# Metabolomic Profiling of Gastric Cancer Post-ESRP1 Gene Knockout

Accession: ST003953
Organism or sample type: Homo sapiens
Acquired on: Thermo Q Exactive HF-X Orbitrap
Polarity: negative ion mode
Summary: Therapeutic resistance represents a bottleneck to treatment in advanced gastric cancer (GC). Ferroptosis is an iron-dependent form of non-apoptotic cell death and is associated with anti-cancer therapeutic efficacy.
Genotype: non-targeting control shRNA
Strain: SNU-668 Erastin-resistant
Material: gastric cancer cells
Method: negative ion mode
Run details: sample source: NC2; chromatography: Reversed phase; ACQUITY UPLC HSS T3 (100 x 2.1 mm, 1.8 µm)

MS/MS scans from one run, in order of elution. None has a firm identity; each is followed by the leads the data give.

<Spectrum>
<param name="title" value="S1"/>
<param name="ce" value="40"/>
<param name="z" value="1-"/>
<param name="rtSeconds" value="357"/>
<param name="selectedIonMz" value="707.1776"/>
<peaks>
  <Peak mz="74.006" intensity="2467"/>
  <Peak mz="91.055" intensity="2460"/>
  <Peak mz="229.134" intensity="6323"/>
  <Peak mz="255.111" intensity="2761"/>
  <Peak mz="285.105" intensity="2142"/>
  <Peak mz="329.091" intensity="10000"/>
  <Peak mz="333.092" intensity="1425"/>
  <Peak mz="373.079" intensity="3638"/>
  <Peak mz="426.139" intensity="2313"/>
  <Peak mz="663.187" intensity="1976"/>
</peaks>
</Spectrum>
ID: No confident match or formula.

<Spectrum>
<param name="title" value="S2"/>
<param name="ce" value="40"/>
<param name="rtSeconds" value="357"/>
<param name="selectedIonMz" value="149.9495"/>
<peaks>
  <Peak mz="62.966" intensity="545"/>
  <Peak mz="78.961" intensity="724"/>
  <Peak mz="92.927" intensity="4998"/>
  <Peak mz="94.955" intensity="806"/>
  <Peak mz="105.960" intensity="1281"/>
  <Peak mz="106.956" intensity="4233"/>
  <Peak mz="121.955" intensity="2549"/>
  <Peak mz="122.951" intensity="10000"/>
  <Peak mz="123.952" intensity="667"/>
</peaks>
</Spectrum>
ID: Likely inorganic or metal-containing ion. Confidence 0.80.

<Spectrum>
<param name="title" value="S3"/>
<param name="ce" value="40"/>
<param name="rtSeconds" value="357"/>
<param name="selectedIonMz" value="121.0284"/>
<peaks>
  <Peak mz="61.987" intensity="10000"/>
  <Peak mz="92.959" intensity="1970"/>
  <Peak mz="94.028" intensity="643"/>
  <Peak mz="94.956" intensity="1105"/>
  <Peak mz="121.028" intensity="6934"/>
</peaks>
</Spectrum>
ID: Likely inorganic or metal-containing ion. Confidence 0.80.

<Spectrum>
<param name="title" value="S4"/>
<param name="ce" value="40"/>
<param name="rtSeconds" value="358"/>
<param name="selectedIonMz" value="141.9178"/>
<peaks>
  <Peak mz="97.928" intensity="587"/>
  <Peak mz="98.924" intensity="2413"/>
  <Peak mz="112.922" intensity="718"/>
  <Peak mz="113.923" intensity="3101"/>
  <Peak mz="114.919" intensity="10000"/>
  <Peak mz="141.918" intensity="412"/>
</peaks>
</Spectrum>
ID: Likely inorganic or metal-containing ion. Confidence 0.80.

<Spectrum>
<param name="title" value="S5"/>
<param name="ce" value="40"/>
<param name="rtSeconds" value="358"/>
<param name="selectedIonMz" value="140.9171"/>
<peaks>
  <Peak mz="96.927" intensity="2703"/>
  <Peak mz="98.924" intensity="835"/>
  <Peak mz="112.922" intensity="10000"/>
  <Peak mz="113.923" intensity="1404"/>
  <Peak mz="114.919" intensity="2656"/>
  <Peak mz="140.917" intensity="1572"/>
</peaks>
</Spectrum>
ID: Likely inorganic or metal-containing ion. Confidence 0.80.

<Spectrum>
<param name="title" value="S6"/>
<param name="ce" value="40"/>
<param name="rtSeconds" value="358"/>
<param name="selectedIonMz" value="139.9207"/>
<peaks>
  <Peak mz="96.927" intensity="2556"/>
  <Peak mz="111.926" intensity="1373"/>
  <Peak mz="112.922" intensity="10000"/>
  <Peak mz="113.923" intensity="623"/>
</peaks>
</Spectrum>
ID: Likely inorganic or metal-containing ion. Confidence 0.80.

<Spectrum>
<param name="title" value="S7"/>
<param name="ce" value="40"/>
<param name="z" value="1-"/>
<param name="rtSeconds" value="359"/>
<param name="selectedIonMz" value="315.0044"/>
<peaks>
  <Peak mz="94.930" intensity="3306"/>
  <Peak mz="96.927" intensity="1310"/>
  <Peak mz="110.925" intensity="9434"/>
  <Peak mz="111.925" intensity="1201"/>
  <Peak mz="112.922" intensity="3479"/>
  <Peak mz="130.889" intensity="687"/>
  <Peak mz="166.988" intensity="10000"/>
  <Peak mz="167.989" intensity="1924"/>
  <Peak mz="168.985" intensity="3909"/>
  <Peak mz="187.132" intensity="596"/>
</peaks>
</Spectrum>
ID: Likely inorganic or metal-containing ion. Confidence 0.80.

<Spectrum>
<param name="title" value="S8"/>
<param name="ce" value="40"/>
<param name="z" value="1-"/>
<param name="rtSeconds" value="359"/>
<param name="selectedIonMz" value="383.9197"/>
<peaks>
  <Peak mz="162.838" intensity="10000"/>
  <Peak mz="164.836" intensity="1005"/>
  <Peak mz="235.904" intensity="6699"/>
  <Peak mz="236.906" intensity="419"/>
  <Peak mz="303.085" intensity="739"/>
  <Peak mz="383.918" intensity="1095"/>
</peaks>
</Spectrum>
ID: Likely inorganic or metal-containing ion. Confidence 0.65.
